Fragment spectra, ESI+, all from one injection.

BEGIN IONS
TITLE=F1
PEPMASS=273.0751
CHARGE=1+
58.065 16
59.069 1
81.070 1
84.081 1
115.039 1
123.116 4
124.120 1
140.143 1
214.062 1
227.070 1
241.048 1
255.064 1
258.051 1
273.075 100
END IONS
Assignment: Best ion formula, uncertain: C15H13O5+. Retention time: 2.4 min.

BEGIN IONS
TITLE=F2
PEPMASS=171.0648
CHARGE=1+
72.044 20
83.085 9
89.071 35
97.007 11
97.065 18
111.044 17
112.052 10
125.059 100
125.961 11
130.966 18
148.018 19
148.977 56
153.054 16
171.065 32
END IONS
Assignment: Ion C8H11O4+, likely [M+H]+ of C8H10O4; structure open. Retention time: 2.4 min.

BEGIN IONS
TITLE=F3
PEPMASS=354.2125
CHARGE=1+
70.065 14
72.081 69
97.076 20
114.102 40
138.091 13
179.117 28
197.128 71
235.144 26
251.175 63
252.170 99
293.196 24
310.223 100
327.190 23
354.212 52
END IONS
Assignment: Best ion formula, uncertain: C16H28N5O4+. Retention time: 2.4 min.
Peak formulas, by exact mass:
  354.212: precursor
  327.190: C14H25N5O4+•
  310.223: C15H28N5O2+
  293.196: C15H25N4O2+
  252.170: C13H22N3O2+
  251.175: C14H23N2O2+
  235.144: C13H19N2O2+
  197.128: C10H17N2O2+
  179.117: C10H15N2O+
  138.091: C8H12NO+
  114.102: C5H12N3+
  97.076: C5H9N2+
  72.081: C4H10N+
  70.065: C4H8N+

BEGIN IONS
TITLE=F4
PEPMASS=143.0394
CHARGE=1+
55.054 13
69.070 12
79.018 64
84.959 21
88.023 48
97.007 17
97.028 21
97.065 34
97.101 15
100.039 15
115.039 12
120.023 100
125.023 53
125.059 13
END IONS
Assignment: By mass alone: 97.065 C6H9O+, 69.070 C5H9+. Retention time: 2.1 min.

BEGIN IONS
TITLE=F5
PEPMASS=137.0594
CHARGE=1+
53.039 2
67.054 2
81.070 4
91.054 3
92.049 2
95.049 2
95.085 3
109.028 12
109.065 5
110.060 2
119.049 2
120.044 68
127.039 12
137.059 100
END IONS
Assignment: Composition C8H9O2+; not identified further. Retention time: 2.4 min.

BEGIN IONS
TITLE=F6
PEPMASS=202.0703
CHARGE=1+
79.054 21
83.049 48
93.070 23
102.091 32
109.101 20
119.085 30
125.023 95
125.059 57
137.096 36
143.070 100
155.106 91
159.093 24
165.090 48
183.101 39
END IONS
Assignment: Best ion formula, uncertain: C8H12NO5+. Retention time: 2.3 min.
Peak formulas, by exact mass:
  143.070: C7H11O3+
  125.059: C7H9O2+
  125.023: C6H5O3+
  93.070: C7H9+
  83.049: C5H7O+
  79.054: C6H7+

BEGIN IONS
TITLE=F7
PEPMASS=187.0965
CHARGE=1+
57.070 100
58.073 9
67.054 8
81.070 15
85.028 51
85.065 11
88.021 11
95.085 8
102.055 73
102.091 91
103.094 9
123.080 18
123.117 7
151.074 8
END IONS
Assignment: Best ion formula, uncertain: C9H15O4+. Retention time: 2.4 min.
Peak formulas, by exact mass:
  151.074: C9H11O2+
  123.080: C8H11O+
  95.085: C7H11+
  85.065: C5H9O+
  85.028: C4H5O2+
  81.070: C6H9+
  67.054: C5H7+
  57.070: C4H9+

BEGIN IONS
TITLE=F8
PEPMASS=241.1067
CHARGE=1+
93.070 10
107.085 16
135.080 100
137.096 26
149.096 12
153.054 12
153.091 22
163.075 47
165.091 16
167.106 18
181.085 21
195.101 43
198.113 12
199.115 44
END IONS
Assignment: Ion C12H17O5+, likely [M+H]+ of C12H16O5; structure open. Retention time: 2.2 min.
Peak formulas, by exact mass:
  195.101: C11H15O3+
  181.085: C10H13O3+
  167.106: C10H15O2+
  165.091: C10H13O2+
  163.075: C10H11O2+
  153.091: C9H13O2+
  153.054: C8H9O3+
  149.096: C10H13O+
  137.096: C9H13O+
  135.080: C9H11O+
  107.085: C8H11+
  93.070: C7H9+

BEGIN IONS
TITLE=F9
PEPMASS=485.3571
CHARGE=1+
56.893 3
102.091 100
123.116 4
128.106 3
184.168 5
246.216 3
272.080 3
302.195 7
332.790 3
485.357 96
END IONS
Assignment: [M+H]+ of C26H48N2O6, probably CC1(C)CC(OC(=O)CCC(=O)OC2CC(C)(C)N(CCO)C(C)(C)C2)CC(C)(C)N1CCO. Class: Piperidines. Retention time: 2.1 min.
Peak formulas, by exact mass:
  485.357: precursor
  302.195: C15H28NO5+
  123.116: C9H15+
  102.091: C5H12NO+
Structure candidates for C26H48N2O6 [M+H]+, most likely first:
  CC1(C)CC(OC(=O)CCC(=O)OC2CC(C)(C)N(CCO)C(C)(C)C2)CC(C)(C)N1CCO 0.71
  CCON1C(C)(C)CC(OC(=O)CCC(=O)OC2CC(C)(C)N(OCC)C(C)(C)C2)CC1(C)C 0.04
  something else 0.25

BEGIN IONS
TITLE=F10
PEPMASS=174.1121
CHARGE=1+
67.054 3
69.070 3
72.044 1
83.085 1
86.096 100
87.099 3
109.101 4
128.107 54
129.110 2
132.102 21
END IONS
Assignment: Tentatively N-acetyl-l-leucine, CC(=O)NC(CC(C)C)C(=O)O or a related isomer (C8H15NO3, [M+H]+). Class: Carboxylic acids and derivatives. Retention time: 2.3 min.
Peak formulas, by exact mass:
  132.102: C6H14NO2+
  128.107: C7H14NO+
  86.096: C5H12N+
Structure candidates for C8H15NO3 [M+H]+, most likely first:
  N-acetyl-l-leucine, CC(=O)NC(CC(C)C)C(=O)O 0.64
  N-Acetyl-allo-isoleucine, CCC(C)C(NC(C)=O)C(=O)O 0.06
  N-acetyl-d-norleucine, CCCCC(NC(C)=O)C(=O)O 0.06
  something else 0.24

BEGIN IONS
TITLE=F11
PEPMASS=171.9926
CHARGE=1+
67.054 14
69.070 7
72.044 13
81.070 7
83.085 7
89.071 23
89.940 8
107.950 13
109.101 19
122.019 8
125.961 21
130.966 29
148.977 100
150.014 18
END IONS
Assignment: Reads as inorganic or metal-containing ion. Retention time: 2.1 min.

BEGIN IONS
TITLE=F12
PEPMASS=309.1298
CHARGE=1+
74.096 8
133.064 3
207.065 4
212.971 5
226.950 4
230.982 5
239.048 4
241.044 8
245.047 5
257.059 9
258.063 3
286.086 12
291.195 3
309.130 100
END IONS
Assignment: Composition C14H22NaO6+; not identified further. A better scan would help confirm this. Retention time: 2.2 min.

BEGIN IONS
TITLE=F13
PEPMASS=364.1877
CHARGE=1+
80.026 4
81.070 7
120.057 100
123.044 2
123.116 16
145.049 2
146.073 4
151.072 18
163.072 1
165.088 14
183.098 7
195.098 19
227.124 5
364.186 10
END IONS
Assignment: Ion C17H31ClNO5+, likely [M+H]+ of C17H30ClNO5; structure open. Retention time: 2.3 min.
Peak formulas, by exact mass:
  364.186: precursor
  123.116: C9H15+
  120.057: C5H11ClN+
  81.070: C6H9+
  80.026: C2H7ClN+
Structure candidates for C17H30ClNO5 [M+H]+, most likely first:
  CC1(C)CC(OC(=O)CCC(=O)OCCO)CC(C)(C)N1CCCl (in silico) 0.18
  something else 0.82

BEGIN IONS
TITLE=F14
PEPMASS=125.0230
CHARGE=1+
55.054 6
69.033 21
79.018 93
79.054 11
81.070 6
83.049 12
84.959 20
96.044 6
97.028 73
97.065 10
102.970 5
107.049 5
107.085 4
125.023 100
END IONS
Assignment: Ion C6H5O3+, likely [M+H]+ of C6H4O3; structure open. Retention time: 2.3 min.
Peak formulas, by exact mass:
  125.023: precursor
  97.028: C5H5O2+
  79.018: C5H3O+
  69.033: C4H5O+
Structure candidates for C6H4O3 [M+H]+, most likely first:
  2,5-Furandicarboxaldehyde, O=Cc1ccc(C=O)o1 0.09
  6-oxopyran-3-carbaldehyde, O=Cc1ccc(=O)oc1 0.04
  2-(5-oxofuran-2-ylidene)acetaldehyde, O=CC=C1C=CC(=O)O1 0.04
  7,8-dioxabicyclo[4.2.0]octa-1,3,5-trien-2-ol, Oc1cccc2ooc12 0.03
  something else 0.80

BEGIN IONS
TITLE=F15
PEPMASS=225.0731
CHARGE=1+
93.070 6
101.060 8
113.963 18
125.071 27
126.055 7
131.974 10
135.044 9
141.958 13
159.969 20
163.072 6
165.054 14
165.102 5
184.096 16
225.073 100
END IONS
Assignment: Best ion formula, uncertain: C9H14NaO5+. Retention time: 2.4 min.

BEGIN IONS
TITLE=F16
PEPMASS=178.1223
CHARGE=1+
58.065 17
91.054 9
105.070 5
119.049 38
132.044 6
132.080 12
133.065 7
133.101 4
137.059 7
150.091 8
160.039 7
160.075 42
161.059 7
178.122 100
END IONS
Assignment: Ion C11H16NO+, likely [M]+ of C11H16NO; structure open. Retention time: 2.4 min.
Peak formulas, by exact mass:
  178.122: precursor
  150.091: C9H12NO+
  133.101: C10H13+
  133.065: C9H9O+
  132.080: C9H10N+
  119.049: C8H7O+
  105.070: C8H9+
  91.054: C7H7+
  58.065: C3H8N+
Structure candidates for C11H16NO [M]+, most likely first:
  (2-formylphenyl)methyl-trimethylazanium, C[N+](C)(C)Cc1ccccc1C=O 0.12
  (3-formylphenyl)methyl-trimethylazanium, C[N+](C)(C)Cc1cccc(C=O)c1 0.05
  trimethyl(phenacyl)azanium, C[N+](C)(C)CC(=O)c1ccccc1 0.03
  something else 0.80

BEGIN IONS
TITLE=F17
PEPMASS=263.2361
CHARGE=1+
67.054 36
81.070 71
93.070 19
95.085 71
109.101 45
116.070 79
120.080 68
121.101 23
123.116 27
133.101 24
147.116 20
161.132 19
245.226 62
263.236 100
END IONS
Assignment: Precursor loses H2O to 245.226. By mass alone: 161.132 C12H17+, 147.116 C11H15+, 133.101 C10H13+, 123.116 C9H15+, 109.101 C8H13+, 95.085 C7H11+, 93.070 C7H9+, 81.070 C6H9+, 67.054 C5H7+. Retention time: 2.4 min.

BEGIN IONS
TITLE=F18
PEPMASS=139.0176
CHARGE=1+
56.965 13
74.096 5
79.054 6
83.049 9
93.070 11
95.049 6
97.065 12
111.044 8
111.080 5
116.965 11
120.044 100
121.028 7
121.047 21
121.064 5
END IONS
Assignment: No confident match or formula. Retention time: 2.3 min.

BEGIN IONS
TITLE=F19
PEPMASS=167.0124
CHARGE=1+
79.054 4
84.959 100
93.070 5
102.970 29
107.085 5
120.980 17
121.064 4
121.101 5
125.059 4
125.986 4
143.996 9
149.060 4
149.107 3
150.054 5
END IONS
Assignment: Reads as inorganic or metal-containing ion. Retention time: 2.2 min.

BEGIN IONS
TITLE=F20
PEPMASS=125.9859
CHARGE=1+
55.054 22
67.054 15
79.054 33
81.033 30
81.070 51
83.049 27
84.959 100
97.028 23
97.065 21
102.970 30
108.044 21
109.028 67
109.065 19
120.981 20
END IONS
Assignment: Unassigned. Retention time: 2.2 min.

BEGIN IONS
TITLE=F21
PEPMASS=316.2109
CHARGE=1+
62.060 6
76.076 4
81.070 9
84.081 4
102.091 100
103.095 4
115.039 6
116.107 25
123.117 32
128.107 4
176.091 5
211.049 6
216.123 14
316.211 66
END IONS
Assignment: Tentatively COC(=O)CCC(=O)OCCN1C(C)(C)CC(O)CC1(C)C or a related isomer (C16H29NO5, [M+H]+). Class: Fatty Acyls. Retention time: 2.5 min.
Peak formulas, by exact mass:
  316.211: precursor
  216.123: C10H18NO4+
  176.091: C7H14NO4+
  123.117: C9H15+
  116.107: C6H14NO+
  115.039: C5H7O3+
  102.091: C5H12NO+
  84.081: C5H10N+
  81.070: C6H9+
  62.060: C2H8NO+
Structure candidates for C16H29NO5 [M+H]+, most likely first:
  COC(=O)CCC(=O)OCCN1C(C)(C)CC(O)CC1(C)C 0.21
  C=C(CC(=O)OC)OOCCN1C(C)(C)CC(O)CC1(C)C 0.06
  COC(=O)CCC(=O)OCCN1C(C)(C)CCC(O)C1(C)C 0.05
  COC(=O)CCC(=O)OC1CC(C)(C)N(CCO)C(C)(C)C1 (in silico) 0.03
  something else 0.65

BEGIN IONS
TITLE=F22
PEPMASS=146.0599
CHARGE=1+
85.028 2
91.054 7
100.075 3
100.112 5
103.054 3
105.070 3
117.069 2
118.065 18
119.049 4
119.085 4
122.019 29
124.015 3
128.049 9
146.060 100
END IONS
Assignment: Best ion formula, uncertain: C9H8NO+. Retention time: 2.2 min.
Peak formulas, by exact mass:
  146.060: precursor
  128.049: C9H6N+
  119.049: C8H7O+
  118.065: C8H8N+
  103.054: C8H7+
  91.054: C7H7+

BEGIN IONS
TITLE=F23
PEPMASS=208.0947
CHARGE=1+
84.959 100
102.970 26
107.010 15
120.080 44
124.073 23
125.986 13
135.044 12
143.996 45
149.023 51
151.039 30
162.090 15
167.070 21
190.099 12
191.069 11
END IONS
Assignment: Best ion formula, uncertain: C9H15NNaO3+. This ion alone may not settle the call. Retention time: 2.3 min.

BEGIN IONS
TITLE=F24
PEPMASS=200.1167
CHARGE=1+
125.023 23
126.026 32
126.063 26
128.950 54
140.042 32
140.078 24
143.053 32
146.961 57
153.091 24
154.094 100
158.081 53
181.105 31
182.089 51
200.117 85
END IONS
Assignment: By mass alone: 158.081 C7H12NO3+. Retention time: 2.3 min.

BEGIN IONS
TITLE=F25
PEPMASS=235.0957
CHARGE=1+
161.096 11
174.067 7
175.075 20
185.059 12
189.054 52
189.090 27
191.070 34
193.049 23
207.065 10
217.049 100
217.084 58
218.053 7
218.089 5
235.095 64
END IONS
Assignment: Ion C13H15O4+, likely [M+H]+ of C13H14O4; structure open. Retention time: 2.4 min.
Peak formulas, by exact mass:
  235.095: precursor
  207.065: C11H11O4+
  193.049: C10H9O4+
  191.070: C11H11O3+
  189.090: C12H13O2+
  189.054: C11H9O3+
  185.059: C12H9O2+
  175.075: C11H11O2+
  161.096: C11H13O+

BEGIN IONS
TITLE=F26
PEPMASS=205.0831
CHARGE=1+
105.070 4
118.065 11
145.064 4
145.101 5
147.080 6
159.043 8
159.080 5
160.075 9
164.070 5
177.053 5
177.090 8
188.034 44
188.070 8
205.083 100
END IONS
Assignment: Best ion formula, uncertain: C10H14NaO3+. A better scan would help confirm this. Retention time: 2.4 min.

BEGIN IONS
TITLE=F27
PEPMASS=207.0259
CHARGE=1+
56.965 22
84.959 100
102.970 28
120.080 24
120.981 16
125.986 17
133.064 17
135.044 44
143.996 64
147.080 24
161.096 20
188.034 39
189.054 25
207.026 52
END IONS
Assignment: No annotation. Retention time: 2.4 min.

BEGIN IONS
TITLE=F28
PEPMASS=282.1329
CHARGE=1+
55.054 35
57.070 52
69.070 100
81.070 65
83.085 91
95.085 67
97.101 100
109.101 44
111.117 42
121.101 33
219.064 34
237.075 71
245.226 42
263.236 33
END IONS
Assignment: Ion C14H20NO5+, likely [M+NH4]+ of C14H16O5; structure open. Retention time: 2.2 min.
Peak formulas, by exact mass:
  237.075: C12H13O5+
  219.064: C12H11O4+
  111.117: C8H15+
  109.101: C8H13+
  97.101: C7H13+
  95.085: C7H11+
  83.085: C6H11+
  81.070: C6H9+
  69.070: C5H9+
  57.070: C4H9+
  55.054: C4H7+
Structure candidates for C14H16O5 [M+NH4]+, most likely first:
  ethyl 4,6-dimethoxy-3-methyl-1-benzofuran-2-carboxylate, CCOC(=O)c1oc2cc(OC)cc(OC)c2c1C 0.12
  CCOC(=O)c1c(C)oc2cc(OCC)c(O)cc12 0.08
  ethyl 5,6-dimethoxy-2-methyl-1-benzofuran-3-carboxylate, CCOC(=O)c1c(C)oc2cc(OC)c(OC)cc12 0.08
  something else 0.72

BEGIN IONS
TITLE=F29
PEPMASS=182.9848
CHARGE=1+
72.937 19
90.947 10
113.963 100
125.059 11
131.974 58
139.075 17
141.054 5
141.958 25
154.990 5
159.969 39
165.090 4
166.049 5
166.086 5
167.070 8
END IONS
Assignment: Reads as inorganic or metal-containing ion. Retention time: 2.2 min.

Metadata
Species: Alternaria
Acquired on: Q Exactive
Material: fungal culture extract
Time: 3 weeks
Extract: ethyl acetate
Method: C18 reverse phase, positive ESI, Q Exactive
Data set: Chemical and Genetic Fungal Diversity
